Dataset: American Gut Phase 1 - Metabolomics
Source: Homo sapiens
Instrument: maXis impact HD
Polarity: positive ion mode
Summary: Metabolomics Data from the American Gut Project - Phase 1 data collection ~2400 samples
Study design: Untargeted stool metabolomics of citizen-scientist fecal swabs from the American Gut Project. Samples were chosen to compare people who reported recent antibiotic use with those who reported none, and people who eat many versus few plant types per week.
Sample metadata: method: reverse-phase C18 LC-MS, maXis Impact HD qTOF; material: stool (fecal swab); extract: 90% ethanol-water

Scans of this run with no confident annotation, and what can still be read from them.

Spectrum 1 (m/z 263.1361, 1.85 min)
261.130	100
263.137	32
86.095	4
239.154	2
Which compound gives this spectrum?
Best ion formula, uncertain: C12H20N2NaO3+. This ion alone may not settle the call.

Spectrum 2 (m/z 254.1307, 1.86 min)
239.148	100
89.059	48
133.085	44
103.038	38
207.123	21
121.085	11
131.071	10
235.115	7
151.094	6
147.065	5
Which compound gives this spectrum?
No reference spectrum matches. No confident formula.

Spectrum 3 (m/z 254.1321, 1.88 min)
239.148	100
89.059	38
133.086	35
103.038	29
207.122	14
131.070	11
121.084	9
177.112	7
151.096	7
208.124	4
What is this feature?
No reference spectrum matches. No confident formula. Fragments with one fitting formula: 121.084 C5H13O3+, 103.038 C4H7O3+, 89.059 C4H9O2+.

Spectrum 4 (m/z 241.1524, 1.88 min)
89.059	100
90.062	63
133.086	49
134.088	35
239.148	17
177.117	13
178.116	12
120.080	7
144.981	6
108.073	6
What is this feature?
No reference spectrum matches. No confident formula. Fragments with one fitting formula: 133.086 C6H13O3+, 120.080 C8H10N+, 89.059 C4H9O2+.

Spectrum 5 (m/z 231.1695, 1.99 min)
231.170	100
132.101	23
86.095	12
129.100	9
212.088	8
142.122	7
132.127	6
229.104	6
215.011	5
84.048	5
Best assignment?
C11H23N2O3+; most likely C11H22N2O3 as [M+H]+. No structure assigned.

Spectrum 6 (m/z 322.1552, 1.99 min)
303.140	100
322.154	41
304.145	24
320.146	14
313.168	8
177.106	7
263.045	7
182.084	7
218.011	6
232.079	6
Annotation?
Best ion formula, uncertain: C19H20N3O2+.

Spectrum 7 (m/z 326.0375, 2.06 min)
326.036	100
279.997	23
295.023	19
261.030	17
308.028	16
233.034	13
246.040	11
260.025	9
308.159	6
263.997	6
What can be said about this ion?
Best ion formula, uncertain: C11H12N5O3S2+.

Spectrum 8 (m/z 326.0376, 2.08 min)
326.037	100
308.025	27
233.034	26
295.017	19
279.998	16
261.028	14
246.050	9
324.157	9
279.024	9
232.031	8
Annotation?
Likely Urothion, CSc1c(C(O)CO)sc2nc3nc(N)[nH]c(=O)c3nc12 (C11H11N5O3S2, [M+H]+).

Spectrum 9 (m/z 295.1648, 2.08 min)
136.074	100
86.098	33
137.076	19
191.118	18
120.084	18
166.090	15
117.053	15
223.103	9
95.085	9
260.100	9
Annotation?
The ion is C15H23N2O4+.

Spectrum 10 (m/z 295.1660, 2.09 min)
136.075	100	C8H10NO+
295.165	53	C15H23N2O4+ precursor
137.079	21
86.093	19
176.070	9	C10H10NO2+
278.111	9
293.147	9
249.154	8
103.030	8
267.014	8
Best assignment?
Tentatively H-Tyr-Leu-OH, CC(C)CC(NC(=O)C(N)Cc1ccc(O)cc1)C(=O)O or a related isomer (C15H22N2O4, [M+H]+). Class: Carboxylic acids and derivatives.
Chance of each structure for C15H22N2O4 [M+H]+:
- H-Tyr-Leu-OH, CC(C)CC(NC(=O)C(N)Cc1ccc(O)cc1)C(=O)O (5%)
- H-Tyr-Ile-OH, CCC(C)C(NC(=O)C(N)Cc1ccc(O)cc1)C(=O)O (4%)
- H-Leu-Tyr-OH, CC(C)CC(N)C(=O)NC(Cc1ccc(O)cc1)C(=O)O (4%)
- CCCCC(NC(=O)C(N)Cc1ccc(O)cc1)C(=O)O (3%)
- none of these (84%)

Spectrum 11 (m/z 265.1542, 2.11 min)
120.080	100	C8H10N+
265.151	34	C14H21N2O3+ precursor
121.081	13
219.149	7	C13H19N2O+
253.131	6
211.127	6
100.076	5	C5H10NO+
147.117	5	C11H15+
206.065	5
222.138	5
Identity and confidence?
[M+H]+ of C14H20N2O3; probably Phenylalanylvaline, CC(C)C(NC(=O)C(N)Cc1ccccc1)C(=O)O or a near isomer. Class: Carboxylic acids and derivatives.
Chance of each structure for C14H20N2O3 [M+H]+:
- Phenylalanylvaline, CC(C)C(NC(=O)C(N)Cc1ccccc1)C(=O)O (74%)
- none of these (26%)

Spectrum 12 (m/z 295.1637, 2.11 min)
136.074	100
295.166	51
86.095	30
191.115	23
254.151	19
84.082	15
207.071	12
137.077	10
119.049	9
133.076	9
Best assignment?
Best ion formula, uncertain: C15H23N2O4+.

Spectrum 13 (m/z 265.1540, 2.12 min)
120.080	100	C8H10N+
265.153	30	C14H21N2O3+ precursor
121.083	16
118.088	7
110.071	4
158.094	4
146.080	3
252.102	3
257.123	3
108.073	3
Best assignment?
C14H21N2O3+; most likely C14H20N2O3 as [M+H]+. No structure assigned. This scan alone may not settle the call.

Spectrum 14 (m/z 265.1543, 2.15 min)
120.081	100	C8H10N+
265.153	49	C14H21N2O3+ precursor
121.085	17
87.080	5	C5H11O+
195.010	5
195.059	4
139.041	4
216.142	4
208.095	4
105.091	3
What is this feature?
Tentatively Phenylalanylvaline, CC(C)C(NC(=O)C(N)Cc1ccccc1)C(=O)O or a related isomer (C14H20N2O3, [M+H]+). Class: Carboxylic acids and derivatives.
Chance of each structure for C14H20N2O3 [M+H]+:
- Phenylalanylvaline, CC(C)C(NC(=O)C(N)Cc1ccccc1)C(=O)O (24%)
- none of these (76%)

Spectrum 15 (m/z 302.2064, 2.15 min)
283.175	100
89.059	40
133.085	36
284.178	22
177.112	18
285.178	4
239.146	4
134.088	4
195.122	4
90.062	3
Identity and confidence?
Reads as magnesium adduct ion (MgC16H31O2Na+).

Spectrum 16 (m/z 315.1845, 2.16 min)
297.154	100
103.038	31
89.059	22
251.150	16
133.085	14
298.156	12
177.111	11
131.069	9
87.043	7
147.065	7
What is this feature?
Reads as magnesium adduct ion (MgC15H31O3S+).

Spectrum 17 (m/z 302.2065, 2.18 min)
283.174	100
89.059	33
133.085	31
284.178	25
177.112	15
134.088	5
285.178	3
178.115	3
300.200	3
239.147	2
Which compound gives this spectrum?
Reads as magnesium adduct ion (MgC16H31O2Na+).

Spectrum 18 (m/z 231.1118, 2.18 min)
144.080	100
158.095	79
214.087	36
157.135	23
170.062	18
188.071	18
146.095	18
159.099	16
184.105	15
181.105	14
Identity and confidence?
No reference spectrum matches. No confident formula. Fragments with one fitting formula: 144.080 C10H10N+.

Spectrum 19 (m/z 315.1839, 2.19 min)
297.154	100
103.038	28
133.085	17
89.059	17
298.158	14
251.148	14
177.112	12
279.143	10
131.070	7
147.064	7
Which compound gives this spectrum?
Reads as magnesium adduct ion (MgC15H31O3S+).

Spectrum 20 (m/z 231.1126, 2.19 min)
158.096	100	C11H12N+
231.112	78	C13H15N2O2+ precursor
144.080	74	C10H10N+
214.083	41
168.079	32	C12H10N+
188.068	19
143.071	16
159.101	12
187.116	12
156.081	11
What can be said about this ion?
C13H15N2O2+; most likely C13H14N2O2 as [M+H]+. No structure assigned.
Chance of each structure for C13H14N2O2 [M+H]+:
- Tetrahydroharman-3-carboxylic acid, CC1NC(C(=O)O)Cc2c1[nH]c1ccccc21 (32%)
- none of these (68%)

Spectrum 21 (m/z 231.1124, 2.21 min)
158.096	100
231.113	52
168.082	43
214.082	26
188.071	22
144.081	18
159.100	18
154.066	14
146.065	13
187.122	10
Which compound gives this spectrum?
The ion is C13H15N2O2+. This scan alone may not settle the call.

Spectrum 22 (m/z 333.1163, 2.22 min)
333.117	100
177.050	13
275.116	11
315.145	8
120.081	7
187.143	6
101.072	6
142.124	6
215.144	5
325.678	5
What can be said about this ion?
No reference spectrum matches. No confident formula. Fragments with one fitting formula: 120.081 C8H10N+.

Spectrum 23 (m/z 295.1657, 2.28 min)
136.075	100	C8H10NO+
295.164	32	C15H23N2O4+ precursor
278.144	16
137.075	12
129.098	12
187.149	12
119.051	9
117.057	9
232.141	9
240.144	9
Which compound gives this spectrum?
C15H23N2O4+; most likely C15H22N2O4 as [M+H]+. No structure assigned.
Chance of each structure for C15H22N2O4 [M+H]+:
- H-Tyr-Leu-OH, CC(C)CC(NC(=O)C(N)Cc1ccc(O)cc1)C(=O)O (14%)
- H-Tyr-Ile-OH, CCC(C)C(NC(=O)C(N)Cc1ccc(O)cc1)C(=O)O (3%)
- none of these (83%)

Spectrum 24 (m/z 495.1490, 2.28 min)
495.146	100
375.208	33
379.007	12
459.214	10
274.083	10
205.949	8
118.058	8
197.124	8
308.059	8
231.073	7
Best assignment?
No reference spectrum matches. No confident formula.

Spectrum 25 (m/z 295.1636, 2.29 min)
136.074	100	C8H10NO+
295.166	46	C15H23N2O4+ precursor
119.046	12
192.150	11	C13H20O+•
175.086	10	C10H11N2O+
147.105	9
277.027	9
137.080	8
127.037	7
249.152	7
Identity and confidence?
Tentatively H-Tyr-Leu-OH, CC(C)CC(NC(=O)C(N)Cc1ccc(O)cc1)C(=O)O or a related isomer (C15H22N2O4, [M+H]+). Class: Carboxylic acids and derivatives.

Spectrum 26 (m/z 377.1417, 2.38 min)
377.141	100	C14H26NaO10+ precursor
319.136	20
200.134	3
261.132	3	C12H21O6+
221.068	3
171.071	2
341.202	2
147.046	2
149.059	2	C9H9O2+
233.070	2
Identity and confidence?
Best ion formula, uncertain: C14H26NaO10+. This scan alone may not settle the call.

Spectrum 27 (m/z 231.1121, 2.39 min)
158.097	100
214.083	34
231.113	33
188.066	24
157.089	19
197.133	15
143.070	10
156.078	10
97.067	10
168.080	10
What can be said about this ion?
The ion is C13H15N2O2+. This scan alone may not settle the call.

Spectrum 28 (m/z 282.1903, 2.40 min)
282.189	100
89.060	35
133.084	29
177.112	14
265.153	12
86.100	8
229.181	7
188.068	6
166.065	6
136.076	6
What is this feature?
Best ion formula, uncertain: C12H28NO6+.

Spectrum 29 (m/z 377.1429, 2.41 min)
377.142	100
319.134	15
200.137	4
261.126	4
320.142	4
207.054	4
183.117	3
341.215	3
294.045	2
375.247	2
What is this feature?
Best ion formula, uncertain: C14H26NaO10+. This scan alone may not settle the call.

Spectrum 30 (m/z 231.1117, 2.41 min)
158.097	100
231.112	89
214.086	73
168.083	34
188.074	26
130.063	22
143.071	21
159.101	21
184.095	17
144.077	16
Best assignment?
The ion is C13H15N2O2+. This scan alone may not settle the call.

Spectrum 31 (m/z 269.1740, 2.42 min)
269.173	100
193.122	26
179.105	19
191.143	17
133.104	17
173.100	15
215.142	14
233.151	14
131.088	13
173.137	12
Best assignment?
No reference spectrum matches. No confident formula. Neutral losses: 3 H2O to 215.142.

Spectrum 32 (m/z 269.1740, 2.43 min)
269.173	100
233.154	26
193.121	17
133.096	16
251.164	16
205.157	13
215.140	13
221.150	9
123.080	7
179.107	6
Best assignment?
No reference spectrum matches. No confident formula. Neutral losses: H2O to 251.164, CH2O2 + H2O to 205.157. Fragments with one fitting formula: 133.096 C5H13N2O2+.

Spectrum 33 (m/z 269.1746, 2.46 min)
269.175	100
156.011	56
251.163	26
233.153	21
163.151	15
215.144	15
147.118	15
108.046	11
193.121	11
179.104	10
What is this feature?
The ion is C15H25O4+.

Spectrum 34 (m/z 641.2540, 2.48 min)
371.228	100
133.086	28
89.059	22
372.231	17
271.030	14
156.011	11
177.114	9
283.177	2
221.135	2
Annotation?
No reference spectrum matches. No confident formula. Fragments with one fitting formula: 133.086 C6H13O3+, 89.059 C4H9O2+.
